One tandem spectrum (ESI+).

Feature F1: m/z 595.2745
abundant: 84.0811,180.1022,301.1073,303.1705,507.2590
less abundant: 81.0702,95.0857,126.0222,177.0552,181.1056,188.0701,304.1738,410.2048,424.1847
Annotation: By mass alone: 95.0857 C7H11+, 84.0811 C5H10N+, 81.0702 C6H9+. Commonly read as 84.0811 (lysine or pipecolate immonium), though other structures fit. It comes off at 235 s.

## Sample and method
Sample origin: Mus musculus
Mass spectrometer: Q Exactive
Preparation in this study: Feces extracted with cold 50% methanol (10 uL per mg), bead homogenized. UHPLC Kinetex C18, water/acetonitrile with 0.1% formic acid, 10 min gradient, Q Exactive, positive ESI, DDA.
Material: feces
Method: C18 positive mode DDA Q Exactive
Study: Maternal Infant Mouse Antibiotics
Keywords: antibiotics, milk
Repository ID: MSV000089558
